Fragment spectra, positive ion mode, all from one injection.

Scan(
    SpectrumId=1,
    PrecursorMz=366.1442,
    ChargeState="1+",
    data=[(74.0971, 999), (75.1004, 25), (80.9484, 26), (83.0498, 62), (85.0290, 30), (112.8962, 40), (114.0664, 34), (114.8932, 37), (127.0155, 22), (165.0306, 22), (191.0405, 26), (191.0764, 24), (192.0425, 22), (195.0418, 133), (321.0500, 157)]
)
Small ions: 83.0498 C5H7O+, 74.0971 C4H12N+. No confident formula. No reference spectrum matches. Retention 0.7 min.

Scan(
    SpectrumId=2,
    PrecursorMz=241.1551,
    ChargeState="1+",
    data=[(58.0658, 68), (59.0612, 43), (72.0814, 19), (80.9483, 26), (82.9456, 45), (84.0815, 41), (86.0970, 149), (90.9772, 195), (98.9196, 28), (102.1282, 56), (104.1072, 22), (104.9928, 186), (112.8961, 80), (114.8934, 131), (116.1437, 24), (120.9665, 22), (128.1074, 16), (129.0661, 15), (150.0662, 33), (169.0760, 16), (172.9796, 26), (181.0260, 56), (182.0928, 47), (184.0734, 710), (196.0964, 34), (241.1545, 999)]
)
Small ions: 102.1282 C6H16N+, 86.0970 C5H12N+, 84.0815 C5H10N+, 59.0612 C2H7N2+, 58.0658 C3H8N+. No confident formula. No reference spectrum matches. Retention 0.7 min.

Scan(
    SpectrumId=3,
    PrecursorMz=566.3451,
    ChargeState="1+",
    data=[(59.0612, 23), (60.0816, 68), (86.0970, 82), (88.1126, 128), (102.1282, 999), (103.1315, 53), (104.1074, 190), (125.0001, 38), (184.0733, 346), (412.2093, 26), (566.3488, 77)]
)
Tentatively the lipid PC 19:1;O (C27H52NO9P, [M+H]+). Retention 0.9 min.

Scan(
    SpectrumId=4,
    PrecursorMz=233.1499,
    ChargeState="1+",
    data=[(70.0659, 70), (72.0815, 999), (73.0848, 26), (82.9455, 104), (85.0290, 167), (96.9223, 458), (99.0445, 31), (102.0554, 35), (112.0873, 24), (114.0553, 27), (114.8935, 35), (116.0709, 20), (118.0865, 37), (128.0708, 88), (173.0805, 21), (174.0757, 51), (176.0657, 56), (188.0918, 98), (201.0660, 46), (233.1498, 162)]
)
Main product ions: 188.0918 C8H14NO4+, 174.0757 C7H12NO4+, 128.0708 C6H10NO2+, 85.0290 C4H5O2+, 72.0815 C4H10N+, 70.0659 C4H8N+. Likely formula C10H20N2O4 ([M+H]+, ion C10H21N2O4+). Retention 0.7 min.

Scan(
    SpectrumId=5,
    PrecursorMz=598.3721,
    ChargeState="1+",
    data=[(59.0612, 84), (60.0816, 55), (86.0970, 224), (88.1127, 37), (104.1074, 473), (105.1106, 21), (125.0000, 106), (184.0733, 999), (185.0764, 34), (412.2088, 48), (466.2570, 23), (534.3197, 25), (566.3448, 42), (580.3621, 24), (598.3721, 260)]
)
Main product ions: 125.0000 C2H6O4P+, 104.1074 C5H14NO+, 86.0970 C5H12N+. Likely formula C28H56NO10P ([M+H]+, ion C28H57NO10P+). Retention 0.8 min.

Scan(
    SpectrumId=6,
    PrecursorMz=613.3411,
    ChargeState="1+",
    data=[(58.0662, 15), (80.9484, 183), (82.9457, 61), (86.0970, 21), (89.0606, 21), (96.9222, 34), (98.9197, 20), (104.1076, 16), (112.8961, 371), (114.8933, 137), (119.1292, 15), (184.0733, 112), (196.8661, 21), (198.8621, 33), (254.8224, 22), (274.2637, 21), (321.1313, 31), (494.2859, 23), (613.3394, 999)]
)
Small ions: 89.0606 C4H9O2+, 86.0970 C5H12N+. No confident formula. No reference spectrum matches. Retention 0.7 min.

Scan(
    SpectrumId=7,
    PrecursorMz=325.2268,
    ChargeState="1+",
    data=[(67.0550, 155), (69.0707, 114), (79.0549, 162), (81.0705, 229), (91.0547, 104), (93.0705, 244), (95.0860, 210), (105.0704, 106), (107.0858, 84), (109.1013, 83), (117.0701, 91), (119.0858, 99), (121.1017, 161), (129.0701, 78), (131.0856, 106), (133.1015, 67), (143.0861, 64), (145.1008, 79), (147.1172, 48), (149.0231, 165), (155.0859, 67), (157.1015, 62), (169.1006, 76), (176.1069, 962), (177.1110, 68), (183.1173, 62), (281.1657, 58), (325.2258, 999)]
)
Small ions: 121.1017 C9H13+, 105.0704 C8H9+, 95.0860 C7H11+, 93.0705 C7H9+, 81.0705 C6H9+, 79.0549 C6H7+, 69.0707 C5H9+, 67.0550 C5H7+. Candidate ion formulas, none certain: C21H29N2O+ 0.45. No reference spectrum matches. Retention 1.3 min.

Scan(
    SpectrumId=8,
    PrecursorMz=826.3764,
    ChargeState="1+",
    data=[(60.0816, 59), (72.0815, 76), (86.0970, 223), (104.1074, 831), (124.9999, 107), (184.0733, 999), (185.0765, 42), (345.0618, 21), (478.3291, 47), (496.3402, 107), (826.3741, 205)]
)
Small ions: 104.1074 C5H14NO+, 86.0970 C5H12N+, 72.0815 C4H10N+, 60.0816 C3H10N+. No confident formula. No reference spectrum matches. Retention 1.5 min.

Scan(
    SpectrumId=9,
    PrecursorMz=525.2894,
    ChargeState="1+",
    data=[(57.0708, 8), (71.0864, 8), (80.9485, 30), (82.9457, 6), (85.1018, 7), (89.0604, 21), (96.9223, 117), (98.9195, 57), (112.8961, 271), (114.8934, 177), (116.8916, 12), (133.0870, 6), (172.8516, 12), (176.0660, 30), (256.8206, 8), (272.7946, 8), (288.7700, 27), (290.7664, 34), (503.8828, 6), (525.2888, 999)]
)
Best ion formula, uncertain: C22H46NaO12+. This ion alone may not settle the call. Retention 0.7 min.

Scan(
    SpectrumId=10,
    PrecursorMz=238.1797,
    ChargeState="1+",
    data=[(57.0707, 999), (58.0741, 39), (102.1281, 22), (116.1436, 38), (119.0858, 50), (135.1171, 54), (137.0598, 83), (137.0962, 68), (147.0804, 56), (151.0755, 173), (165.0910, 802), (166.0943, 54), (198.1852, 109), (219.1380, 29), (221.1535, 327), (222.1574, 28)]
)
Precursor loses NH3 to 221.1535. Main product ions: 221.1535 C14H21O2+, 165.0910 C10H13O2+, 57.0707 C4H9+. Tentatively 2,6-Di-tert-butyl-1,4-benzoquinone, CC(C)(C)C1=CC(=O)C=C(C(C)(C)C)C1=O (C14H20O2, [M+NH4]+). Retention 1.1 min.
Chance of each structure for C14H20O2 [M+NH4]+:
  2,6-Di-tert-butyl-1,4-benzoquinone, CC(C)(C)C1=CC(=O)C=C(C(C)(C)C)C1=O 61%
  CC(C)(C)C1=CC(=O)C(C(C)(C)C)=CC1=O 12%
  none of these 27%

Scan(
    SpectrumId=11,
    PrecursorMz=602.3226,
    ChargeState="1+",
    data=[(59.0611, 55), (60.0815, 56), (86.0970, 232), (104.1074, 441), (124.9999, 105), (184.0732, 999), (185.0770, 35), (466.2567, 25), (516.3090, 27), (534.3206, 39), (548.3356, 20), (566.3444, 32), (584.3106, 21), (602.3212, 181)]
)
Small ions: 104.1074 C5H14NO+, 86.0970 C5H12N+, 60.0815 C3H10N+, 59.0611 C2H7N2+. No confident formula. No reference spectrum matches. Retention 0.8 min.

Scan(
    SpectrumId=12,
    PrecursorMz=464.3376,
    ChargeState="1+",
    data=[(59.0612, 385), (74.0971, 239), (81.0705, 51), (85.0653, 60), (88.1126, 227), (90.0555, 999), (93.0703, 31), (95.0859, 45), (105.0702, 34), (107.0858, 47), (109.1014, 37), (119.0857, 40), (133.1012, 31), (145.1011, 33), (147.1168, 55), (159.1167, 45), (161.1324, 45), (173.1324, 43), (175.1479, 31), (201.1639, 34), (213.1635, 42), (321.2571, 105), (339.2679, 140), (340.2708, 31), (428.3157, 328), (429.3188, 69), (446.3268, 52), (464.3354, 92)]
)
Fragment formulas: 428.3157 C27H42NO3+, 90.0555 C3H8NO2+, 74.0971 C4H12N+. Likely Ala-DCA, CC(NC(=O)CCC(C)C1CCC2C3CCC4CC(O)CCC4(C)C3CC(O)C12C)C(=O)O or a close isomer (C27H45NO5, [M+H]+). Retention 0.8 min.

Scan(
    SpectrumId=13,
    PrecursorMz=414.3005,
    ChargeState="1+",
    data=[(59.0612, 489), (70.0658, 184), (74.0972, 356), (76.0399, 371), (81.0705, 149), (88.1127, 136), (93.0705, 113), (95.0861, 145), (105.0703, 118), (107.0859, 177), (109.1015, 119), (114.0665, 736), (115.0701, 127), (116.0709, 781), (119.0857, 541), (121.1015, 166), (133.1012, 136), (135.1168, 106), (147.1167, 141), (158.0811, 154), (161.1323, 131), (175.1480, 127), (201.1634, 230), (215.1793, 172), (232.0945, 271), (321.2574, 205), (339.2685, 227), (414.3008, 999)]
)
Precursor loses C2H5NO2 to 339.2685. Assigned ions: 339.2685 C24H35O+, 201.1634 C15H21+, 119.0857 C9H11+, 116.0709 C5H10NO2+, 76.0399 C2H6NO2+, 74.0972 C4H12N+. Likely Glycoursodeoxycholic acid, CC(CCC(=O)NCC(=O)O)C1CCC2C3C(O)CC4CC(O)CCC4(C)C3CCC12C or a close isomer (C26H43NO5, [M+H-2H2O]+). Retention 0.8 min.
Chance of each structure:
  Glycoursodeoxycholic acid, CC(CCC(=O)NCC(=O)O)C1CCC2C3C(O)CC4CC(O)CCC4(C)C3CCC12C as [M+H-2H2O]+ 27%
  CC(CCC(=O)NCC(=O)O)C1CCC2C3CC=C4CC(O)CCC4(C)C3CCC12C as [M+H-H2O]+ 7%
  Glycohyodeoxycholic acid, CC(CCC(=O)NCC(=O)O)C1CCC2C3CC(O)C4CC(O)CCC4(C)C3CCC12C as [M+H-2H2O]+ 6%
  glycodeoxycholic acid, CC(CCC(=O)NCC(=O)O)C1CCC2C3CCC4CC(O)CCC4(C)C3CC(O)C12C as [M+H-2H2O]+ 4%
  none of these 56%

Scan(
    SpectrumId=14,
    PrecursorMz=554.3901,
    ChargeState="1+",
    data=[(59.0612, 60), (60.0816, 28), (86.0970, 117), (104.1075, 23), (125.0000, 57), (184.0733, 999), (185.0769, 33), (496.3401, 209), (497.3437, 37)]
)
Likely formula C26H53N2O7P ([M+NH4]+, ion C26H57N3O7P+). Retention 1.3 min.

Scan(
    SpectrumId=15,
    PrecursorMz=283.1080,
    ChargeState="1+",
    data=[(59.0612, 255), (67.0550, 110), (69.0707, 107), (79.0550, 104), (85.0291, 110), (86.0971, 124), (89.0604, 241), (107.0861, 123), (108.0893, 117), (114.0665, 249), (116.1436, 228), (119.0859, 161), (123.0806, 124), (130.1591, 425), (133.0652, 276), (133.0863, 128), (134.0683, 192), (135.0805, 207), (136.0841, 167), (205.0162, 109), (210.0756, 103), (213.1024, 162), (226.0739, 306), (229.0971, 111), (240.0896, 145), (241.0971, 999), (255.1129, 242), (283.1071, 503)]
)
Small ions: 119.0859 C9H11+, 107.0861 C8H11+, 89.0604 C4H9O2+, 86.0971 C5H12N+, 85.0291 C4H5O2+, 69.0707 C5H9+, 67.0550 C5H7+, 59.0612 C2H7N2+. No confident formula. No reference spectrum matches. Retention 0.8 min.

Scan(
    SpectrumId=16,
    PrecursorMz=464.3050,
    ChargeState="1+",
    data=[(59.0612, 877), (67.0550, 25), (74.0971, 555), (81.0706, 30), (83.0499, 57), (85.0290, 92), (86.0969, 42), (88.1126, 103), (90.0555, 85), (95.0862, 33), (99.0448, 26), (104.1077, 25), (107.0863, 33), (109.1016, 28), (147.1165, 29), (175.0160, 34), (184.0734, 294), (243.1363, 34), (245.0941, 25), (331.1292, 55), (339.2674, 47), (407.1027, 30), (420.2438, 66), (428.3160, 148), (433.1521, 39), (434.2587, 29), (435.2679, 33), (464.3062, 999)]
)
Small ions: 90.0555 C3H8NO2+, 88.1126 C5H14N+, 85.0290 C4H5O2+, 83.0499 C5H7O+, 74.0971 C4H12N+, 59.0612 C2H7N2+. No confident formula. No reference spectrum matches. Retention 1.0 min.

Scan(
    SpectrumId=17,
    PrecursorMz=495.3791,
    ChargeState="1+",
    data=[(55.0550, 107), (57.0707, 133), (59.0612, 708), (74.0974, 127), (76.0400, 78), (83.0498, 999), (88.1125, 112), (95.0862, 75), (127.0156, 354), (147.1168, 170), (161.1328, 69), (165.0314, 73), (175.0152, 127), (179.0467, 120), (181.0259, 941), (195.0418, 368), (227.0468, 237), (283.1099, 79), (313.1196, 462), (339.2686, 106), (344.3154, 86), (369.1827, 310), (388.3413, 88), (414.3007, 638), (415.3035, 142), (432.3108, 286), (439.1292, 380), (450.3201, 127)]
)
Small ions: 147.1168 C11H15+, 88.1125 C5H14N+, 83.0498 C5H7O+, 76.0400 C2H6NO2+, 74.0974 C4H12N+, 59.0612 C2H7N2+, 57.0707 C4H9+, 55.0550 C4H7+. No confident formula. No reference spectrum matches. Retention 0.9 min.

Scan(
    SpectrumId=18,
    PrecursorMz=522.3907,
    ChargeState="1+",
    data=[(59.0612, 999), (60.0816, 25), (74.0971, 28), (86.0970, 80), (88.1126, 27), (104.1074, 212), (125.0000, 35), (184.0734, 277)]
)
Composition C27H57NO6P+; not identified further. Some main peaks are unassigned, so the spectrum may be mixed. Retention 0.8 min.

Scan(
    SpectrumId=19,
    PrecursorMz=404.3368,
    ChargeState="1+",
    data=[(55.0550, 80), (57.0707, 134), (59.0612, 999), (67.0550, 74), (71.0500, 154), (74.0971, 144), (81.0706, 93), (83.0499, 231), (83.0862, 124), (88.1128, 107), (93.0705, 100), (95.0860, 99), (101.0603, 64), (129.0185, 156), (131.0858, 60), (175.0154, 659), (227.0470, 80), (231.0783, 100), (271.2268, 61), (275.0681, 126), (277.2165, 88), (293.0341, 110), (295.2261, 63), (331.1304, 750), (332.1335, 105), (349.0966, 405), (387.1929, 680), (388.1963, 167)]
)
Small ions: 93.0705 C7H9+, 88.1128 C5H14N+, 83.0862 C6H11+, 83.0499 C5H7O+, 74.0971 C4H12N+, 71.0500 C4H7O+, 59.0612 C2H7N2+, 57.0707 C4H9+. No confident formula. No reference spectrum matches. Retention 1.0 min.

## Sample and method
Organism or sample type: Homo sapiens
Study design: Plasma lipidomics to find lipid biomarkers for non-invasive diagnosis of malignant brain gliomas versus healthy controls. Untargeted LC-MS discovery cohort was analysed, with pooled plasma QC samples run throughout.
Material: plasma
Extract: chloroform/methanol (2:1)
Study: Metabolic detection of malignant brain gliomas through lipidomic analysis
Keywords: Malignant brain gliomas, Lipidomics
Repository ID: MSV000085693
